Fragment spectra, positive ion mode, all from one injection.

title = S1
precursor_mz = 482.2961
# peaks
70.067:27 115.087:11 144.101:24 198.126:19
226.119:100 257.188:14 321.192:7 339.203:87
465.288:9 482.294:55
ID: Small ions: 115.087 C5H11N2O+. Elutes at 842 s.

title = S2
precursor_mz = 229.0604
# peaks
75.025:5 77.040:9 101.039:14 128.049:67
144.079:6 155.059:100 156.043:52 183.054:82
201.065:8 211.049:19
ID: The ion is C12H9N2O3+. Another ion of the same compound would help confirm this. Elutes at 833 s.

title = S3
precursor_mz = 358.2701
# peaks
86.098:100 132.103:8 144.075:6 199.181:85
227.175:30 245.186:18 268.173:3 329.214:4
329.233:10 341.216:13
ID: C18H36N3O4+; most likely C18H35N3O4 as [M+H]+. No structure assigned. Elutes at 833 s.
Peak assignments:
- m/z 86.098 C5H12N+
- m/z 132.103 C6H14NO2+
- m/z 199.181 C11H23N2O+ loss of C7H13NO3
- m/z 227.175 C12H23N2O2+ loss of C6H13NO2
- m/z 245.186 C12H25N2O3+ loss of C6H11NO
Ranked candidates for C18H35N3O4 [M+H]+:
- Leu-leu-leu, CC(C)CC(N)C(=O)NC(CC(C)C)C(=O)NC(CC(C)C)C(=O)O 0.15
- Ile-Ile-Ile, CCC(C)C(N)C(=O)NC(C(=O)NC(C(=O)O)C(C)CC)C(C)CC 0.04
- other 0.81

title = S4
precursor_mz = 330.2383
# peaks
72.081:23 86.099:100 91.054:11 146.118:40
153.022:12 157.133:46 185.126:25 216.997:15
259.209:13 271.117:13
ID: Small ions: 146.118 C7H16NO2+, 91.054 C7H7+, 72.081 C4H10N+. Elutes at 837 s.

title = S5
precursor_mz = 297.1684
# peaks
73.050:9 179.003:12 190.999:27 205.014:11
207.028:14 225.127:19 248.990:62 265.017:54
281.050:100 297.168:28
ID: Likely siloxane background ion. Elutes at 837 s.

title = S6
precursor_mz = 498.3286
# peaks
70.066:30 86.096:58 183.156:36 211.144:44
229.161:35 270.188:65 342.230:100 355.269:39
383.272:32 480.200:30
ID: Tentative composition C24H44N5O6+. Elutes at 839 s.
Peak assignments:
- m/z 70.066 C4H8N+
- m/z 86.096 C5H12N+
- m/z 211.144 C11H19N2O2+
- m/z 342.230 C18H32NO5+ loss of C6H12N4O
- m/z 383.272 C22H33N5O+•

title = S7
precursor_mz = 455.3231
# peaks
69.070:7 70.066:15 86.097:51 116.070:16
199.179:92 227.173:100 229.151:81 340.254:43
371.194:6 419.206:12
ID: C23H43N4O5+; most likely C23H42N4O5 as [M+H]+. No structure assigned. Elutes at 834 s.

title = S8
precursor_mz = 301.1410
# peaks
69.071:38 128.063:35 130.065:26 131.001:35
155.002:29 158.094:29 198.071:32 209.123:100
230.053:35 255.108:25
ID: Small ions: 130.065 C9H8N+, 69.071 C5H9+. Commonly read as 130.065 (indole methylene), though other structures fit. Elutes at 835 s.

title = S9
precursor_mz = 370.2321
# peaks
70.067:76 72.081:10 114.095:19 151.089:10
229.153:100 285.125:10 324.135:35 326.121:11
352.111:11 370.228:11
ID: Small ions: 72.081 C4H10N+. Elutes at 836 s.

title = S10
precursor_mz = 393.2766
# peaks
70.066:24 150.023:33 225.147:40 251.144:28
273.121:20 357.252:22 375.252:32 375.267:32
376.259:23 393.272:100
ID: Neutral losses: H2O to 375.267. Small ions: 70.066 C4H8N+. Commonly read as 70.066 (proline immonium), though other structures fit. Elutes at 846 s.

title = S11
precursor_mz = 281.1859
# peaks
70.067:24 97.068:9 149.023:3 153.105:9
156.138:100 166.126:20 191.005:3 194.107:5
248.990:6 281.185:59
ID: Candidate ion formulas, none certain: C15H25N2O3+, score 0.18. Elutes at 841 s.

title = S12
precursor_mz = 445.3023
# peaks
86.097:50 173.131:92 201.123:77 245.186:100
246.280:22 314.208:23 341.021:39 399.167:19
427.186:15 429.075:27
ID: Tentative composition C21H41N4O6+. Elutes at 837 s.

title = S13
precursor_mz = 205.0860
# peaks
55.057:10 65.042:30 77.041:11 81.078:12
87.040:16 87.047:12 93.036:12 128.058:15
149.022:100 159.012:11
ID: Tentative composition C12H13O3+. This spectrum alone may not be enough to confirm it. Much of the strong signal is not assigned to this ion. Elutes at 839 s.

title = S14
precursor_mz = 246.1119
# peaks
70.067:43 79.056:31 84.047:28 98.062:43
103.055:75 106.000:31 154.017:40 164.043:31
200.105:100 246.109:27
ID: Tentative composition C14H16NO3+. Much of the strong signal is not assigned to this ion. Elutes at 841 s.

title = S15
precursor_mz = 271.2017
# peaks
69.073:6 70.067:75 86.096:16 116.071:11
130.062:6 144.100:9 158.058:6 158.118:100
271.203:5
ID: Small ions: 116.071 C5H10NO2+, 86.096 C5H12N+. Commonly read as 86.096 (leucine or isoleucine immonium), though other structures fit. Elutes at 833 s.

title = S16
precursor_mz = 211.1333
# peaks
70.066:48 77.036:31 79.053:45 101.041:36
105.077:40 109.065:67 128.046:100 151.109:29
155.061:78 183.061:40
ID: No annotation. Elutes at 837 s.

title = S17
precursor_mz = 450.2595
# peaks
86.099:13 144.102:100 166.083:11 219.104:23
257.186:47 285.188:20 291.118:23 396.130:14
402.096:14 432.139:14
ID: Unknown. Elutes at 847 s.

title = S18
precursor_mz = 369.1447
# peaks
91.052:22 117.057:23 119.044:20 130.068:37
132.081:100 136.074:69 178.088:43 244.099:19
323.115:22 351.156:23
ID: C20H21N2O5+; most likely C20H20N2O5 as [M+H]+. No structure assigned. Elutes at 846 s.
Peak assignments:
- m/z 117.057 C8H7N+•
- m/z 132.081 C9H10N+
- m/z 178.088 C10H12NO2+ loss of C10H9NO3
- m/z 244.099 C14H14NO3+ loss of C6H7NO2
- m/z 323.115 C19H17NO4+•

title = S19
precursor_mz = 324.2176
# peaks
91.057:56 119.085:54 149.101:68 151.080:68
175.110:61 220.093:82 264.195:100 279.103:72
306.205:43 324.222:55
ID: Small ions: 119.085 C9H11+. Elutes at 850 s.

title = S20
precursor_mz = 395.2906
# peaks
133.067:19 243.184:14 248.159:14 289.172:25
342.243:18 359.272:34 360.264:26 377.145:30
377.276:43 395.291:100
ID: Neutral losses: 2 H2O to 359.272. Elutes at 833 s.

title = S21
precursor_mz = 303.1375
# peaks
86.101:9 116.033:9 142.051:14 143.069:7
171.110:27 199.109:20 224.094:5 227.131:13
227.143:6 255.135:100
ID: Neutral losses: CH4S to 255.135. Elutes at 841 s.

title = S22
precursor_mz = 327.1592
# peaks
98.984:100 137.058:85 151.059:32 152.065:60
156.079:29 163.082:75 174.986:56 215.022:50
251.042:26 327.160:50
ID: The ion is C20H23O4+. This scan alone may not settle the call. Elutes at 835 s.

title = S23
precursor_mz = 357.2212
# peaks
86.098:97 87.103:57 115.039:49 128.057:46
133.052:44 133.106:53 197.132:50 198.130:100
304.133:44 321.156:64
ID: The ion is C17H30N3O5+. What was isolated is the M+1 isotope of that ion. Elutes at 838 s.

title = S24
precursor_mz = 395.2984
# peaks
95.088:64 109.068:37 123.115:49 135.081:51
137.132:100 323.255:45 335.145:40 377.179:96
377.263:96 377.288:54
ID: Neutral losses: H2O to 377.288. Small ions: 137.132 C10H17+, 135.081 C9H11O+. Elutes at 842 s.

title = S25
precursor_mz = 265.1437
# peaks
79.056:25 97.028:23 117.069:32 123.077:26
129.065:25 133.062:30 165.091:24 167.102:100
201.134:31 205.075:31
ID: C15H21O4+; most likely C15H20O4 as [M+H]+. No structure assigned. Much of the strong signal is not assigned to this ion. Elutes at 841 s.

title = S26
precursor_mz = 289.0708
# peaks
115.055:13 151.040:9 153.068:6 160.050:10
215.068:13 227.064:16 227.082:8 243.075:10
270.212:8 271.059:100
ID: C15H13O6+; most likely C15H12O6 as [M+H]+. No structure assigned. Elutes at 851 s.
Peak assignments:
- m/z 115.055 C9H7+ loss of C6H6O6
- m/z 151.040 C8H7O3+ loss of C7H6O3
- m/z 271.059 C15H11O5+ loss of H2O

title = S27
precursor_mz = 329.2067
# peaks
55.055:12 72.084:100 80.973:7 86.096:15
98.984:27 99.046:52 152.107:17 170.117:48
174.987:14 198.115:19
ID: C16H29N2O5+; most likely C16H28N2O5 as [M+H]+. No structure assigned. Much of the strong signal is not assigned to this ion. Elutes at 841 s.

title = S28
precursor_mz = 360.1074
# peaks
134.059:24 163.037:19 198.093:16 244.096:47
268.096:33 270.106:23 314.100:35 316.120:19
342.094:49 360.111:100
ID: Tentative composition C18H18NO7+. Elutes at 832 s.

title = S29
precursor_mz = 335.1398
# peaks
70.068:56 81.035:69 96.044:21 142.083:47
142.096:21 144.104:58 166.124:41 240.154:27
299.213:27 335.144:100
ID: Unknown. Elutes at 833 s.

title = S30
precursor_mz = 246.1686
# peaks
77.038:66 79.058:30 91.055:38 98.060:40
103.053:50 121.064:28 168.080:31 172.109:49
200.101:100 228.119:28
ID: Unassigned. Elutes at 849 s.

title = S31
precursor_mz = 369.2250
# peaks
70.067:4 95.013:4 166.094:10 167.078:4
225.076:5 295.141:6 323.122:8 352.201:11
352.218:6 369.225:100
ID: Neutral losses: NH3 to 352.201. Small ions: 95.013 C5H3O2+. Elutes at 850 s.

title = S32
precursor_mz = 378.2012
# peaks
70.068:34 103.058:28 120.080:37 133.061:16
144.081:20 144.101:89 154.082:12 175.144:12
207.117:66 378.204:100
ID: Small ions: 144.081 C10H10N+. Elutes at 839 s.

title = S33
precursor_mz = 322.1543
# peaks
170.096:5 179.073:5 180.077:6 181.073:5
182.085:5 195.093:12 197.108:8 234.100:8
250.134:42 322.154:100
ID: C19H20N3O2+; most likely C19H19N3O2 as [M+H]+. No structure assigned. Elutes at 842 s.
Peak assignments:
- m/z 170.096 C12H12N+ loss of C7H8N2O2
- m/z 179.073 C13H9N+•
- m/z 180.077 C8H10N3O2+ loss of C11H10
- m/z 182.085 C12H10N2+•
- m/z 195.093 C13H11N2+ loss of C6H9NO2
- m/z 197.108 C13H13N2+ loss of C6H7NO2
- m/z 250.134 C16H16N3+ loss of C3H4O2
- m/z 322.154 C19H20N3O2+ (precursor)
Ranked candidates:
- CN(C)c1ccc(C=C(C#N)c2cc[n+](CCC(=O)O)cc2)cc1 as [M]+ 0.13
- CC(c1nc(-c2cccnc2)c(-c2ccccc2)[nH]1)C1OCCO1 as [M+H]+ 0.04
- other 0.83

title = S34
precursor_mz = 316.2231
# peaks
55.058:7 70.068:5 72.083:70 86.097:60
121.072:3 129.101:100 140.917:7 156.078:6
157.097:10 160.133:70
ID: C15H30N3O4+; most likely C15H29N3O4 as [M+H]+. No structure assigned. Elutes at 845 s.

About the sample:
Source given for the study: vinegar
MS platform: Agilent 5977B,  TripleTOF5600
Material: commercial vinegar
Title: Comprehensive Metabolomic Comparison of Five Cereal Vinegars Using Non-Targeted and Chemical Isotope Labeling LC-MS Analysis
